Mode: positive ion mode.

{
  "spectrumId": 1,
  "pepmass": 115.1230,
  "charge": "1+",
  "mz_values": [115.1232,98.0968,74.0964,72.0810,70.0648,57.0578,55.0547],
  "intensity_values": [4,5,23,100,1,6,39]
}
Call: Fragments with one fitting formula: 98.0968 C6H12N+, 74.0964 C4H12N+, 72.0810 C4H10N+. Formula: undetermined. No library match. It comes off at 12.9 min.

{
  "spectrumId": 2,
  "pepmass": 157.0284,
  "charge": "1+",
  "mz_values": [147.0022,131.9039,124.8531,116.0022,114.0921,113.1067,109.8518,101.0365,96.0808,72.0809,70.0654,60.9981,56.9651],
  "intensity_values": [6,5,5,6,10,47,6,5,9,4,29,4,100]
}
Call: Formula: undetermined. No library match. It comes off at 17.0 min.

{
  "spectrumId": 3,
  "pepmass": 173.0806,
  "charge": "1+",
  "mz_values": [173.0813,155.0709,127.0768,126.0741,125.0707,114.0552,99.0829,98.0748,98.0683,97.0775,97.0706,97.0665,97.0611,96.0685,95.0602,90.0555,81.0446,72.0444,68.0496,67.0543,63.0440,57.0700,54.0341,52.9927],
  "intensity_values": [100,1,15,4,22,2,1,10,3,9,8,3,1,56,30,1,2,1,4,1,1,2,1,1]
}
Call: Fragments with one fitting formula: 125.0707 C6H9N2O+, 95.0602 C5H7N2+, 68.0496 C4H6N+. Formula: undetermined. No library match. It comes off at 8.6 min.

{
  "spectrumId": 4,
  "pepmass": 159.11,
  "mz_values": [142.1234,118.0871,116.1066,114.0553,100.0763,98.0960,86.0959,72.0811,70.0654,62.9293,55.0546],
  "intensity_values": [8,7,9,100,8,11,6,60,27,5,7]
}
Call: Formula: undetermined. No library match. It comes off at 8.3 min.

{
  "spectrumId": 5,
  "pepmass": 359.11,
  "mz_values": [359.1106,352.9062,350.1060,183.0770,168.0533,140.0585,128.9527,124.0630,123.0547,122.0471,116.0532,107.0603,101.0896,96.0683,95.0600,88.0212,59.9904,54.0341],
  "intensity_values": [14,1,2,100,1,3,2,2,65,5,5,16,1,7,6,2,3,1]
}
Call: Fragments with one fitting formula: 107.0603 C6H7N2+, 95.0600 C5H7N2+. Formula: undetermined. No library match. It comes off at 8.2 min.

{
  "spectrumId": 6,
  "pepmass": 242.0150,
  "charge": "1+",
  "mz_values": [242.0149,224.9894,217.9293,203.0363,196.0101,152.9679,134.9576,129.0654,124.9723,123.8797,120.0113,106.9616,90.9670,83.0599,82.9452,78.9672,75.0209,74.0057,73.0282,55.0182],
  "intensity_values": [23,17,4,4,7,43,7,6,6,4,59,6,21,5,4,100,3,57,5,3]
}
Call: Formula: undetermined. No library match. It comes off at 12.3 min.

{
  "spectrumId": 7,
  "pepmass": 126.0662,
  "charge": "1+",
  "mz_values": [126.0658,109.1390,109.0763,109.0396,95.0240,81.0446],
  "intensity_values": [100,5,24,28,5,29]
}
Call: Fragments with one fitting formula: 109.0396 C5H5N2O+, 95.0240 C4H3N2O+, 81.0446 C4H5N2+. Formula: undetermined. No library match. It comes off at 12.2 min.

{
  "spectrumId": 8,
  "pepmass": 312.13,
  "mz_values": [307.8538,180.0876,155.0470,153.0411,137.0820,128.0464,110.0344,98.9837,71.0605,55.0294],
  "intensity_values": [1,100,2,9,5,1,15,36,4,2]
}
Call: Fragments with one fitting formula: 137.0820 C6H9N4+, 110.0344 C4H4N3O+. Formula: undetermined. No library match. It comes off at 8.3 min.

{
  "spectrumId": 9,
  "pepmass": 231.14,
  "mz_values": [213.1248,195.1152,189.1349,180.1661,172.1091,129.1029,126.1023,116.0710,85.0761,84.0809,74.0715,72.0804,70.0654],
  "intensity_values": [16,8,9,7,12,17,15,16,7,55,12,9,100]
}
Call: Fragments with one fitting formula: 126.1023 C6H12N3+, 74.0715 C2H8N3+. Formula: undetermined. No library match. It comes off at 11.2 min.

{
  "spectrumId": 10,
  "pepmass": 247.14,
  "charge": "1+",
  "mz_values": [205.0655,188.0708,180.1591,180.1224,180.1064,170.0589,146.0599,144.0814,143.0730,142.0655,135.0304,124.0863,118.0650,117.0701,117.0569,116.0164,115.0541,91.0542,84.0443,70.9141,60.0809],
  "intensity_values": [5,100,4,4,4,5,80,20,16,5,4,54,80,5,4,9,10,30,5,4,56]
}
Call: Fragments with one fitting formula: 91.0542 C7H7+, 60.0809 C3H10N+. Possible markers: 91.0542 (benzyl or tropylium). Formula: undetermined. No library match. It comes off at 8.4 min.

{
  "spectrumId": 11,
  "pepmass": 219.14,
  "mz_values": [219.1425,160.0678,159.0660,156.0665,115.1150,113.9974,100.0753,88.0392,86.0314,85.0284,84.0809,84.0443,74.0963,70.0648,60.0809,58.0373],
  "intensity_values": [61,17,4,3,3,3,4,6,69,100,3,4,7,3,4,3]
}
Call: Formula: undetermined. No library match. It comes off at 8.4 min.

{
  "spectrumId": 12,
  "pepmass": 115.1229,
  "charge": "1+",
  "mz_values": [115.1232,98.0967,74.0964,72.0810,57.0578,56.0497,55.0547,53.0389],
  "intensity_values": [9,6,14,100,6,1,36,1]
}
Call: Fragments with one fitting formula: 98.0967 C6H12N+, 74.0964 C4H12N+, 72.0810 C4H10N+. Formula: undetermined. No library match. It comes off at 8.4 min.

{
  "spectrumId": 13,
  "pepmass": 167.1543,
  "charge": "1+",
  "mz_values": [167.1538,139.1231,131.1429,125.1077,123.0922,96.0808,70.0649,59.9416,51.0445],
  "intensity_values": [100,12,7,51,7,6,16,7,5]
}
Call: Fragments with one fitting formula: 139.1231 C8H15N2+, 125.1077 C7H13N2+, 70.0649 C4H8N+. Possible markers: 70.0649 (proline immonium). Formula: undetermined. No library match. It comes off at 10.2 min.

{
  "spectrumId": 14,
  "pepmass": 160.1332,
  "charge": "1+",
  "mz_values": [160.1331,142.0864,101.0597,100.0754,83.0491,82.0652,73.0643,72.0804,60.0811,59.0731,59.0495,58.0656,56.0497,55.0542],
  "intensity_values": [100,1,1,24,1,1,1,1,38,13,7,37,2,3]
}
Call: Fragments with one fitting formula: 100.0754 C5H10NO+, 60.0811 C3H10N+, 59.0495 C3H7O+. Formula: undetermined. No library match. It comes off at 8.3 min.

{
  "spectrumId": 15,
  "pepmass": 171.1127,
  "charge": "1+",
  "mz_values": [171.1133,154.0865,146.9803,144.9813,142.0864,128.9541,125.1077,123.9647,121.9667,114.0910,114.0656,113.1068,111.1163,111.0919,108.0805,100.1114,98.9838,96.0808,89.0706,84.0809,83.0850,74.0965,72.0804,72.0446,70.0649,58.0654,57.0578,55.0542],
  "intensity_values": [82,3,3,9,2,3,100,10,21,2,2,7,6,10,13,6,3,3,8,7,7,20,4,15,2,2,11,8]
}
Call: Fragments with one fitting formula: 125.1077 C7H13N2+, 74.0965 C4H12N+, 72.0446 C3H6NO+. Formula: undetermined. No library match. It comes off at 23.3 min.

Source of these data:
Organism or sample type: Homo sapiens
MS platform: Q Exactive
Sample: method: pHILIC, Q Exactive, positive mode MS/MS; smoking: ExSmoker; material: urine; extract: chloroform/methanol/water (1:3:1); clinical group: resistant hypertension patients
Project: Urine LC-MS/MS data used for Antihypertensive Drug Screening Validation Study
